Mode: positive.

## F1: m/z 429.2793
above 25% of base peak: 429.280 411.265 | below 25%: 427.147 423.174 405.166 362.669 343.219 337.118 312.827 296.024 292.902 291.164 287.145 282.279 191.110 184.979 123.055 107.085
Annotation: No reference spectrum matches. Tentative formulas, best first: C22H41N2O4S+ 0.23. RT = 357 s

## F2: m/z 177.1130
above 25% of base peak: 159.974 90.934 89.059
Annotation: Ion formula probably C8H17O4+. RT = 253 s

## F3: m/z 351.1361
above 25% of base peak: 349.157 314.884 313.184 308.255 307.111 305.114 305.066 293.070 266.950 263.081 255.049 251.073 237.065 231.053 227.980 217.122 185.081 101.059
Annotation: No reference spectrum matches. Tentative formulas, best first: C20H19N2O4+ 0.09. RT = 118 s

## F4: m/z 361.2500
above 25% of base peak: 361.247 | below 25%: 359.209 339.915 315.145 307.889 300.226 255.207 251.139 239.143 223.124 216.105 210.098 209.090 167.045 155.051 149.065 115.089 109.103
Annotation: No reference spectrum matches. No formula scored well. Small ions: 109.103 C8H13+. RT = 360 s

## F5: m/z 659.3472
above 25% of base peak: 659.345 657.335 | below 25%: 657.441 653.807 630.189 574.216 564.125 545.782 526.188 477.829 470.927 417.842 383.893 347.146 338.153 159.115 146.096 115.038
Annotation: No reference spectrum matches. Tentative formulas, best first: C40H48N2NaO5+ 0.21. RT = 159 s

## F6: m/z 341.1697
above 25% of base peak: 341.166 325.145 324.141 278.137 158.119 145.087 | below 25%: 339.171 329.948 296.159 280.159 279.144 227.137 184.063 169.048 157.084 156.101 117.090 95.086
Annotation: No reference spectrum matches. Tentative formulas, best first: C16H25N2O6+ 0.61. Assuming C16H25N2O6+: fragment formulas: 324.141 C16H22NO6+, 278.137 C15H20NO4+, 227.137 C11H19N2O3+, 169.048 C8H9O4+, 158.119 C8H16NO2+, 157.084 C8H13O3+, 156.101 C8H14NO2+, 145.087 C7H13O3+, 117.090 C6H13O2+, 95.086 C7H11+. Losses from the precursor: NH3 to 324.141. RT = 160 s

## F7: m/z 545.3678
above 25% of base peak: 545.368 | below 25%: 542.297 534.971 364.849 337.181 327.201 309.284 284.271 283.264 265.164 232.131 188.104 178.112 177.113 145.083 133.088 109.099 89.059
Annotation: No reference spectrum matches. No formula scored well. Small ions: 89.059 C4H9O2+. RT = 402 s

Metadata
Sample origin: Homo sapiens
Acquired on: maXis
Material: facial skin swab
Clinical group: healthy
Extract: ethanol-water 1:1
Method: C18 reverse phase, ESI positive, maXis
Data set: Shiseido skin samples
